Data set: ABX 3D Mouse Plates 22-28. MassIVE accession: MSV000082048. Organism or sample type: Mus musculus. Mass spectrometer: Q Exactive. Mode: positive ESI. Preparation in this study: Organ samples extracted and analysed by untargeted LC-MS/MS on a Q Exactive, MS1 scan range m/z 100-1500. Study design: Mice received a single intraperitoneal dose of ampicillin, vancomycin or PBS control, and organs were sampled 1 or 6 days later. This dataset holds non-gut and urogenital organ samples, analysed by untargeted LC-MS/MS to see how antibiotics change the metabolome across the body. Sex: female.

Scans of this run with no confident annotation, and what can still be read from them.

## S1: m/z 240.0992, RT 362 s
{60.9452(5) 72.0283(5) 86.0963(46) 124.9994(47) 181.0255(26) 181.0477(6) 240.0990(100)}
[M]+ of C8H19NO5P; a weak lead is C[N+](C)(C)CCOP(=O)(O)OCCC=O or something close to it. Estimated probability 0.50.
Candidates, with the chance of each: Glycero-3-phosphocholine, C[N+](C)(C)CCOP(=O)([O-])OCC(O)CO as [M+H-H2O]+: 0.30; C[N+](C)(C)CCOP(=O)(O)OCCC=O as [M]+: 0.21; C[N+](C)(C)CCOP(=O)([O-])OCC1CO1 as [M+H]+: 0.06; 2-oxopropyl 2-(trimethylazaniumyl)ethyl phosphate, CC(=O)COP(=O)([O-])OCC[N+](C)(C)C as [M]+: 0.06; not listed: 0.37
Annotated peaks: 240.0990 C8H19NO5P+ precursor; 181.0255 C5H10O5P+ (C3H9N lost); 124.9994 C2H6O4P+; 86.0963 C5H12N+

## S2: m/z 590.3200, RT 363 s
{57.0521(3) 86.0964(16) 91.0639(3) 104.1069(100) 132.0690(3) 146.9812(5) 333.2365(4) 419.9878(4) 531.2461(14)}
A weak lead: LPC 22:6, C30H50NO7P, [M+Na]+. Estimated probability 0.60.
Annotated peaks: 531.2461 C27H41NaO7P+ (C3H9N lost); 146.9812 C2H5NaO4P+; 104.1069 C5H14NO+; 86.0964 C5H12N+

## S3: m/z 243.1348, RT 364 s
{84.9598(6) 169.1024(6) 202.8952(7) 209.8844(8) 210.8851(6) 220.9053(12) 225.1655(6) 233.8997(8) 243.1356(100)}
Ion formula C14H20NaO2+; adduct and structure open. Another ion of the same compound would help confirm this.

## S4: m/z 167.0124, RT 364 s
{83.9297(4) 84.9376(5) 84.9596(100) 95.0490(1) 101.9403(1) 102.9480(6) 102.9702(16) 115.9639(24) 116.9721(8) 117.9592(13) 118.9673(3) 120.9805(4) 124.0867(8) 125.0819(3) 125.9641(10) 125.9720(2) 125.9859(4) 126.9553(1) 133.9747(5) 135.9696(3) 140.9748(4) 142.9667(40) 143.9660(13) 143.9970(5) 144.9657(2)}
Likely inorganic or metal-containing ion. Estimated probability 0.80.

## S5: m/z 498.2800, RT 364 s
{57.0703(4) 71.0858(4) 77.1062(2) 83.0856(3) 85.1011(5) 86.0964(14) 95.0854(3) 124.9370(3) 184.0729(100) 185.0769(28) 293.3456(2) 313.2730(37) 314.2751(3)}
A weak lead: LPS 16:0, C22H44NO9P, [M+H]+. Estimated probability 0.63.
Annotated peaks: 313.2730 C19H37O3+; 184.0729 C5H15NO4P+; 86.0964 C5H12N+; 85.1011 C6H13+; 71.0858 C5H11+

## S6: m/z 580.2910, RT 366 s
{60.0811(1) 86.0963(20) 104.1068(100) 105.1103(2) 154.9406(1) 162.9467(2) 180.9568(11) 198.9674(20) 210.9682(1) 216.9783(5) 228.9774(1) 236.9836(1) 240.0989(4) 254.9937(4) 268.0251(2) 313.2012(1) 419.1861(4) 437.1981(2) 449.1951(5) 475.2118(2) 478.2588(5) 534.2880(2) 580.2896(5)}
By mass alone: 104.1068 C5H14NO+, 86.0963 C5H12N+. Possible markers: 104.1068 (choline), 86.0963 (leucine or isoleucine immonium).

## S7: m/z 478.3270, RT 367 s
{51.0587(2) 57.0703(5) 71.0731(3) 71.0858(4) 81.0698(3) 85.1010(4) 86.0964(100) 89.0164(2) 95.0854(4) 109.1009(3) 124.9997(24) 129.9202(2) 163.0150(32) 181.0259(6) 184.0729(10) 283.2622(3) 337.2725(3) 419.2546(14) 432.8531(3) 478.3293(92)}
Probably LPC 16:0, C24H50NO7P, as [M+H-H2O]+. Estimated probability 0.81.
Annotated peaks: 478.3293 C24H49NO6P+ precursor; 419.2546 C21H40O6P+ (C3H9N lost); 184.0729 C5H15NO4P+; 181.0259 C5H10O5P+; 163.0150 C5H8O4P+; 124.9997 C2H6O4P+; 95.0854 C7H11+; 86.0964 C5H12N+; 71.0858 C5H11+; 57.0703 C4H9+

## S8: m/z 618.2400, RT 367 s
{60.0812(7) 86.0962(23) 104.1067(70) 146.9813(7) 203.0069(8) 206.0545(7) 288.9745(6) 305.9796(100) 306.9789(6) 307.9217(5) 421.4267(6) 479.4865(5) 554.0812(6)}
By mass alone: 104.1067 C5H14NO+, 86.0962 C5H12N+, 60.0812 C3H10N+. Possible markers: 104.1067 (choline), 86.0962 (leucine or isoleucine immonium).

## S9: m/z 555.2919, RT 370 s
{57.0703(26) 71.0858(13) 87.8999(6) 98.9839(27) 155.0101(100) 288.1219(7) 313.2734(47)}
A weak lead: LPI 16:0, C25H49O12P, [M+H-H2O]+. Estimated probability 0.63.
Annotated peaks: 313.2734 C19H37O3+; 155.0101 C3H8O5P+; 98.9839 H4O4P+; 71.0858 C5H11+; 57.0703 C4H9+

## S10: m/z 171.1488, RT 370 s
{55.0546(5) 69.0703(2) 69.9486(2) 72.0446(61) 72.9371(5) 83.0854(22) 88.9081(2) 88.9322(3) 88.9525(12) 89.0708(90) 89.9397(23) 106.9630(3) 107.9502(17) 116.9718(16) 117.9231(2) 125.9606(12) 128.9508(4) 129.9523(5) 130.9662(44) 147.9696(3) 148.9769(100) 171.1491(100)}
Tentative composition C9H19N2O+.

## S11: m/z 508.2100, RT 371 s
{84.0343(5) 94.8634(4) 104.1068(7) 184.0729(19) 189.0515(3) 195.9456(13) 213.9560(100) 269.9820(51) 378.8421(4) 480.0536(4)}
Formula candidates: C18H35N3NaO12+ (score 0.61, explains 79%). Top candidate: [M+Na]+ of C18H35N3O12. By mass alone: 104.1068 C5H14NO+.

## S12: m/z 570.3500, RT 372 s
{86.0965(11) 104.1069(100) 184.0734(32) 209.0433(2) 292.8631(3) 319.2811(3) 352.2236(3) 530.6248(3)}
By mass alone: 104.1069 C5H14NO+, 86.0965 C5H12N+. Possible markers: 104.1069 (choline).

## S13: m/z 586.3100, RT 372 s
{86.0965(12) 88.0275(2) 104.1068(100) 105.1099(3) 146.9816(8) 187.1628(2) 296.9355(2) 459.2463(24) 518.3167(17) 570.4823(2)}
By mass alone: 104.1068 C5H14NO+, 86.0965 C5H12N+. Possible markers: 104.1068 (choline).

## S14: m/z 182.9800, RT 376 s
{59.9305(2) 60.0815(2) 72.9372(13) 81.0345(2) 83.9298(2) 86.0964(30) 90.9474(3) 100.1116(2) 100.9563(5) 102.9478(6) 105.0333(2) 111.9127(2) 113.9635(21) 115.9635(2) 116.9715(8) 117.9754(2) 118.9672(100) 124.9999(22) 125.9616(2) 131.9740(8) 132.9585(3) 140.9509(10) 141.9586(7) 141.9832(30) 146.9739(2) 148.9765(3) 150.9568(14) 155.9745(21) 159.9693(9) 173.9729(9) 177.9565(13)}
Likely inorganic or metal-containing ion. Estimated probability 0.80.

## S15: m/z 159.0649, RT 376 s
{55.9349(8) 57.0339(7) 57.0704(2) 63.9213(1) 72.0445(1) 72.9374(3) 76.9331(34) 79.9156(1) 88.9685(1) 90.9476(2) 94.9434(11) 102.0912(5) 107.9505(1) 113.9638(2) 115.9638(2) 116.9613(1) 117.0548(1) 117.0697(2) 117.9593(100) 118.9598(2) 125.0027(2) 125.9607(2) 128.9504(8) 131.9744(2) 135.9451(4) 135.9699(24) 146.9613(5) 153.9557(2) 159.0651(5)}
Tentative composition C7H11O4+. This scan alone may not settle the call. Some main peaks are unassigned, so the spectrum may be mixed.

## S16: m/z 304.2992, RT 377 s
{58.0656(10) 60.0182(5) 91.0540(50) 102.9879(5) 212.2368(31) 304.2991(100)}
Likely Benzododecinium, CCCCCCCCCCCC[N+](C)(C)Cc1ccccc1 or a close isomer (C21H38N, [M]+). Class: Benzene and substituted derivatives. Estimated probability 0.75.
Candidates for C21H38N [M]+, with the chance of each: Benzododecinium, CCCCCCCCCCCC[N+](C)(C)Cc1ccccc1: 0.75; not listed: 0.25
Annotated peaks: 304.2991 C21H38N+ precursor; 212.2368 C14H30N+ (C7H8 lost); 91.0540 C7H7+; 58.0656 C3H8N+
